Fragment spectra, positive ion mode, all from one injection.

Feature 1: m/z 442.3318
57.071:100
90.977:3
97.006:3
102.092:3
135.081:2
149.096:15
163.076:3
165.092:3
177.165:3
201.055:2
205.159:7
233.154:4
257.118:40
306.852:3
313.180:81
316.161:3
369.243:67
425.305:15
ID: Ion C28H44NO3+, likely [M+NH4]+ of C28H40O3; structure open. (p = 0.86). tR 388 s. Collision energy 27.5.
Ranked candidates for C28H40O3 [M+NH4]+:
- CC(C)=C(c1ccccc1)C1(OOC(C)(C)C)C=C(C(C)(C)C)C(=O)C(C(C)(C)C)=C1 (0.04)
- CC(C)=C(C1=CC(OOC(C)(C)C)(C(C)(C)C)C(=O)C(C(C)(C)C)=C1)c1ccccc1 (0.04)
- CC(C)=C(C1=CC(OOC(C)(C)C)(C(C)(C)C)C=C(C(C)(C)C)C1=O)c1ccccc1 (0.04)
- none of these (0.88)

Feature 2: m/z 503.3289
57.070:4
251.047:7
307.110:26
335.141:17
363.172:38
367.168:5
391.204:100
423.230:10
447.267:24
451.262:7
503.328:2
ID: [M+H]+ of C30H47O4P; best candidate, uncertain: bis(2,4-ditert-butylphenyl) ethyl phosphate, CCOP(=O)(Oc1ccc(C(C)(C)C)cc1C(C)(C)C)Oc1ccc(C(C)(C)C)cc1C(C)(C)C. Class: Organic phosphoric acids and derivatives. (p = 0.66). tR 388 s. Collision energy 27.5.
Ranked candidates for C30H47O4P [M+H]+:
- bis(2,4-ditert-butylphenyl) ethyl phosphate, CCOP(=O)(Oc1ccc(C(C)(C)C)cc1C(C)(C)C)Oc1ccc(C(C)(C)C)cc1C(C)(C)C (0.66)
- none of these (0.34)

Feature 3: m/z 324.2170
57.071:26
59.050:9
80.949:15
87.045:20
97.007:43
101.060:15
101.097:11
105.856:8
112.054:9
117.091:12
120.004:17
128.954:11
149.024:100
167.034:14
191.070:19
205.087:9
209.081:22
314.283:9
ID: Ion C18H30NO4+, likely [M+NH4]+ of C18H26O4; structure open. Class: Benzene and substituted derivatives. (p = 0.71). tR 388 s. Collision energy 27.5.
Ranked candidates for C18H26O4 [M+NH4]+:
- 2-O-heptyl 1-O-propyl benzene-1,2-dicarboxylate, CCCCCCCOC(=O)c1ccccc1C(=O)OCCC (0.16)
- CCCOC(=O)c1ccccc1C(=O)OC(C(C)C)C(C)C (0.06)
- 4-O-heptyl 1-O-propyl benzene-1,4-dicarboxylate, CCCCCCCOC(=O)c1ccc(C(=O)OCCC)cc1 (0.05)
- 3-O-heptyl 1-O-propyl benzene-1,3-dicarboxylate, CCCCCCCOC(=O)c1cccc(C(=O)OCCC)c1 (0.03)
- none of these (0.70)

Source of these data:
Organism or sample type: Homo sapiens
Mass spectrometer: Thermo Q Exactive Orbitrap
Time: day 6
Method: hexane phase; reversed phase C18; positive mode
Treatment: adipogenic differentiation cocktail
Extract: hexane phase
Strain: TERT-hWA
Material: Adipocyte spheroids
Data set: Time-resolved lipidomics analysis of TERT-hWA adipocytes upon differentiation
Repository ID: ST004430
